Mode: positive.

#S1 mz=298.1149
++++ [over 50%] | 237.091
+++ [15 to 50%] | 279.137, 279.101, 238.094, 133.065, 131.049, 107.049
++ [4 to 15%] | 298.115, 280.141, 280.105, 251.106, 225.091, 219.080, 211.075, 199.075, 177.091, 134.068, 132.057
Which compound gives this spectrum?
Reads as calcium adduct ion (CaC13H24NO2S+). Retention 3.2 min.

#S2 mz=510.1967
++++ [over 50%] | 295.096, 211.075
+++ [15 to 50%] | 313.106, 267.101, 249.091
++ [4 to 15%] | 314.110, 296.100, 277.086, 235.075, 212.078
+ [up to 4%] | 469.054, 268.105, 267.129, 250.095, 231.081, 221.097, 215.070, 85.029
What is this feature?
Likely formula C24H28O11 ([M+NH4]+, ion C24H32NO11+). Retention 2.5 min.
Peaks:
211.075 C14H11O2+
235.075 C16H11O2+
249.091 C17H13O2+
267.101 C17H15O3+
277.086 C18H13O3+
313.106 C18H17O5+

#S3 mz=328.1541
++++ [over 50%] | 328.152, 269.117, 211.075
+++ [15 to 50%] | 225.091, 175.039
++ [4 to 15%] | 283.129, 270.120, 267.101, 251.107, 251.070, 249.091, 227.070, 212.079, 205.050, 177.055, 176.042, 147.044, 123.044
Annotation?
Ranked ion formulas (unconfirmed): C19H22NO4+ 0.77. If right, neutral C19H21NO4, [M+H]+. Under C19H22NO4+: peaks explained: 269.117 C17H17O3+, 267.101 C17H15O3+, 251.107 C17H15O2+, 251.070 C16H11O3+, 249.091 C17H13O2+, 227.070 C14H11O3+, 225.091 C15H13O2+, 211.075 C14H11O2+, 205.050 C11H9O4+, 177.055 C10H9O3+, 175.039 C10H7O3+, 147.044 C9H7O2+, 123.044 C7H7O2+. Retention 2.8 min.

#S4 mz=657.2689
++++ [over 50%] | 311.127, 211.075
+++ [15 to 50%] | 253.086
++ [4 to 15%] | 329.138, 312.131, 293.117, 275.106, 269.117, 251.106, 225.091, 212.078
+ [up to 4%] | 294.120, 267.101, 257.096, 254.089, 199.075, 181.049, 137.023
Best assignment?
Ion formula probably C38H41O10+. Likely class: Diarylheptanoids. Retention 3.5 min.
Peaks:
211.075 C14H11O2+
225.091 C15H13O2+
251.106 C17H15O2+
253.086 C16H13O3+
269.117 C17H17O3+
275.106 C19H15O2+
293.117 C19H17O3+
311.127 C19H19O4+
329.138 C19H21O5+

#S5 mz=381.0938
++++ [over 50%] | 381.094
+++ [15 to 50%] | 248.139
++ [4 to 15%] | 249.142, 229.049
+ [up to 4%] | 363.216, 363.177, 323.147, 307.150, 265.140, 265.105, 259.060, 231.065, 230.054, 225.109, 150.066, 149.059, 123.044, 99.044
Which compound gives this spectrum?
Composition C19H18NaO7+; not identified further. Another ion of the same compound would help confirm this. Retention 3.4 min.

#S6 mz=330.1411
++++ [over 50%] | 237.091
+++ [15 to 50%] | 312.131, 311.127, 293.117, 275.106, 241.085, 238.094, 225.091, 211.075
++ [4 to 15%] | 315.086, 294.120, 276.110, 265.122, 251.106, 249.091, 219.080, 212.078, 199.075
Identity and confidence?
Ion formula probably C19H21O5+. The selected precursor is its M+1 isotope peak. Retention 3.4 min.

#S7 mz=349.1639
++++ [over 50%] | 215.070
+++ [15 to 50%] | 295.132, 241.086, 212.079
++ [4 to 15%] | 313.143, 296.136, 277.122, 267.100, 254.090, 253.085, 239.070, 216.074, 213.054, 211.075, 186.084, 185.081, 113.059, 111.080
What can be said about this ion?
Likely formula C19H24O6 ([M+H]+, ion C19H25O6+). Retention 2.4 min.
Peaks:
111.080 C7H11O+
113.059 C6H9O2+
185.081 C9H13O4+
215.070 C13H11O3+
253.085 C16H13O3+ (C3H12O3 lost)
267.100 C17H15O3+ (C2H10O3 lost)
277.122 C19H17O2+ (H8O4 lost)
295.132 C19H19O3+ (3 H2O lost)
313.143 C19H21O4+ (2 H2O lost)

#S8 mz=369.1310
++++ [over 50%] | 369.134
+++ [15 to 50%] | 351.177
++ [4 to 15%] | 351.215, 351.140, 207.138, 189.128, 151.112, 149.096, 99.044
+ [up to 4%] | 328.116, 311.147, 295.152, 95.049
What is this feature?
Composition C19H22NaO6+; not identified further. Another ion of the same compound would help confirm this. Retention 2.7 min.

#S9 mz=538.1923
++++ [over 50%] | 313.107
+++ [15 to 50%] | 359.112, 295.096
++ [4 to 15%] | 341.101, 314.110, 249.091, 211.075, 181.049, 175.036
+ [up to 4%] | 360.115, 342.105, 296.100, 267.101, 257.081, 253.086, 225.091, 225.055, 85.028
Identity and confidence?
Likely formula C25H28O12 ([M+NH4]+, ion C25H32NO12+). Another ion of the same compound would help confirm this. Retention 2.7 min.
Peaks:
181.049 C9H9O4+
211.075 C14H11O2+
249.091 C17H13O2+
295.096 C18H15O4+
313.107 C18H17O5+
341.101 C19H17O6+
359.112 C19H19O7+

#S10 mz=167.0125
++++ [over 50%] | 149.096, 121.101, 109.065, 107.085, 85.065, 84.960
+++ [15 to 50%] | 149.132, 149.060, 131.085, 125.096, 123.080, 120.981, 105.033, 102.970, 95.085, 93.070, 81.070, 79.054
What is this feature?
Likely inorganic or metal-containing ion. This scan alone may not settle the call. Retention 3.3 min.

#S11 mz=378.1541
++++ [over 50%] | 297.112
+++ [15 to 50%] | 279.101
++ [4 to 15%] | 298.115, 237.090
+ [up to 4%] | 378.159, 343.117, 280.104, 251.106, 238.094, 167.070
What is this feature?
Likely formula C19H20O7 ([M+NH4]+, ion C19H24NO7+). Retention 3.3 min.
Peaks:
237.090 C16H13O2+
279.101 C18H15O3+ (CH9NO4 lost)
297.112 C18H17O4+ (CH7NO3 lost)
378.159 precursor

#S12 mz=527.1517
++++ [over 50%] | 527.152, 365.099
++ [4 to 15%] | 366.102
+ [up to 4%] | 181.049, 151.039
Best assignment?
Ion formula probably C25H28NaO11+. Retention 3.2 min.
Peaks:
365.099 C19H18NaO6+
527.152 precursor

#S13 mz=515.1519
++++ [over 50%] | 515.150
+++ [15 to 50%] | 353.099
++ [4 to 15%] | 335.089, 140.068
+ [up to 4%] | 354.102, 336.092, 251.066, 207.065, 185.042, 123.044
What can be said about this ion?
Likely formula C24H28O11 ([M+Na]+, ion C24H28NaO11+). Retention 2.5 min.
Peaks:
185.042 C6H10NaO5+
335.089 C18H16NaO5+
353.099 C18H18NaO6+
515.150 precursor

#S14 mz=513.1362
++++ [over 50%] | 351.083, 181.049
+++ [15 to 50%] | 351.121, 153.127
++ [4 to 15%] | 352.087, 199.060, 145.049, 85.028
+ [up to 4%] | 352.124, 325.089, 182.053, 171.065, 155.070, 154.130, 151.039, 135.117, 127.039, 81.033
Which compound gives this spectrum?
Likely formula C24H26O11 ([M+Na]+, ion C24H26NaO11+). Another ion of the same compound would help confirm this. Retention 3.2 min.
Peaks:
85.028 C4H5O2+
145.049 C6H9O4+
153.127 C10H17O+
181.049 C9H9O4+
199.060 C9H11O5+
351.083 C18H16NaO6+

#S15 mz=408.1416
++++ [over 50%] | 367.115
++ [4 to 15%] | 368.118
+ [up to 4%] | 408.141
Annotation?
Ion formula probably C21H23NNaO6+. Retention 2.9 min.
Peaks:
367.115 C19H20NaO6+ (C2H3N lost)
408.141 precursor
Ranked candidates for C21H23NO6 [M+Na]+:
Gloriosine, COc1cc2c(c(OC)c1OC)-c1ccc(OC)c(=O)cc1C(NC=O)CC2: 0.11
not listed: 0.89

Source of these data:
Source given for the study: built environment
Instrument: Q Exactive
Method: C18 positive ESI Q Exactive Plus
Extract: 50% ethanol
Data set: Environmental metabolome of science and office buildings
